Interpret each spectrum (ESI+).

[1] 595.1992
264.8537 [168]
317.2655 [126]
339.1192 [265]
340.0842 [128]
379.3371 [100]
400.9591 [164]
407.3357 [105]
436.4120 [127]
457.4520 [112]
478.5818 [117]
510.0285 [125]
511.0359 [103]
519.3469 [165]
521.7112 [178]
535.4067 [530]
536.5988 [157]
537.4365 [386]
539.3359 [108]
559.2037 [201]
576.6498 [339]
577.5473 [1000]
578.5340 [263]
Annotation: Best ion formula, uncertain: C28H35O14+. Some main peaks are unassigned, so the spectrum may be mixed. Retention time: 25.1 min.

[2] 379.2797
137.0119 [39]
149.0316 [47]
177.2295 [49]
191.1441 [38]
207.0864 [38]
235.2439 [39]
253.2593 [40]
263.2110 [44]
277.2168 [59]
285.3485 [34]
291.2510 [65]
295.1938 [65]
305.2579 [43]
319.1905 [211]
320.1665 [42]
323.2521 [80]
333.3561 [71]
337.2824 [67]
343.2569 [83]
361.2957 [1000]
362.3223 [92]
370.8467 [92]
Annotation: The ion is C21H40NaO4+. Another ion of the same compound would help confirm this. Some main peaks are unassigned, so the spectrum may be mixed. Retention time: 25.2 min.

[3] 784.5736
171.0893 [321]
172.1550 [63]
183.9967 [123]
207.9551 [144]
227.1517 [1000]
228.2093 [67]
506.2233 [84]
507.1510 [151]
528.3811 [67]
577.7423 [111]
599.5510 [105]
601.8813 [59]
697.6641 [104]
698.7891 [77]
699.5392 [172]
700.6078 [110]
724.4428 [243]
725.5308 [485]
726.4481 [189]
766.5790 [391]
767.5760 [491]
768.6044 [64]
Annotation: The ion is C40H82NO13+. This scan alone may not settle the call. Retention time: 25.6 min.

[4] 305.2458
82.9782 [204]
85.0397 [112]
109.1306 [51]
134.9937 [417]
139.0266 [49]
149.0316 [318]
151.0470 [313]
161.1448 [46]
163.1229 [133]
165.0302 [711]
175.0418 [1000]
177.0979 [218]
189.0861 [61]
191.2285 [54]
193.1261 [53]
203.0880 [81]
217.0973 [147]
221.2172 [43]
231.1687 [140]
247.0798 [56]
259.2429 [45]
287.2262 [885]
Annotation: The ion is C20H33O2+. This scan alone may not settle the call. Some main peaks are unassigned, so the spectrum may be mixed. Retention time: 25.7 min.

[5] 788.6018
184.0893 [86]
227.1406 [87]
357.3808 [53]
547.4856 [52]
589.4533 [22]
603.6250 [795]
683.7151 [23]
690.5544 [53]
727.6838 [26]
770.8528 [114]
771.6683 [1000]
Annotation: Best ion formula, uncertain: C40H86NO13+. This scan alone may not settle the call. Some main peaks are unassigned, so the spectrum may be mixed. Retention time: 25.8 min.

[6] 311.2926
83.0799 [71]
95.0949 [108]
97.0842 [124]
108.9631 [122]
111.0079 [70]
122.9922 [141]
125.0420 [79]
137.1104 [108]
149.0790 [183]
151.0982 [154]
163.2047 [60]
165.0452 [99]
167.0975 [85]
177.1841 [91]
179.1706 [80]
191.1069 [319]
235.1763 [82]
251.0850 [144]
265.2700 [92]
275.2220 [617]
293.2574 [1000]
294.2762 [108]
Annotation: Best ion formula, uncertain: C20H39O2+. Some main peaks are unassigned, so the spectrum may be mixed. Retention time: 25.8 min.

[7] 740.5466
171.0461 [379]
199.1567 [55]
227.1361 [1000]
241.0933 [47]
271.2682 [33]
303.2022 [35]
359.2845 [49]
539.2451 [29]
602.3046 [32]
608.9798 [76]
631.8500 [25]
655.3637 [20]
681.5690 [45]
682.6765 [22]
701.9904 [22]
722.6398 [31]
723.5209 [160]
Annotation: The ion is C38H78NO12+. This scan alone may not settle the call. Some main peaks are unassigned, so the spectrum may be mixed. Retention time: 26.0 min.

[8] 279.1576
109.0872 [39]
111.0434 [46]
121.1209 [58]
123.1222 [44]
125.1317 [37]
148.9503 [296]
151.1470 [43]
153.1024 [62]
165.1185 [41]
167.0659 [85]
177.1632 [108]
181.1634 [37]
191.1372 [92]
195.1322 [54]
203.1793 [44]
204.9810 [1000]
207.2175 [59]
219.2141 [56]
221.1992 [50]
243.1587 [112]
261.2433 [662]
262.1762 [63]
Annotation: The ion is C16H23O4+. This scan alone may not settle the call. Some main peaks are unassigned, so the spectrum may be mixed. Retention time: 26.0 min.

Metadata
Species: Homo sapiens
MS platform: LTQ Orbitrap Velos
Preparation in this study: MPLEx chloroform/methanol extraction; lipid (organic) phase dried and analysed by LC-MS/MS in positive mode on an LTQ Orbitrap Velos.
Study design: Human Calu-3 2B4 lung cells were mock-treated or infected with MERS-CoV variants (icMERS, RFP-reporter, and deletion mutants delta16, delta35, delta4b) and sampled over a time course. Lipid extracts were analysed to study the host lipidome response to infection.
Material: Calu-3 2B4 cells
Time: 0 hours
Treatment: MERS-CoV delta35 mutant infection
Method: lipidomics, positive mode
Dataset: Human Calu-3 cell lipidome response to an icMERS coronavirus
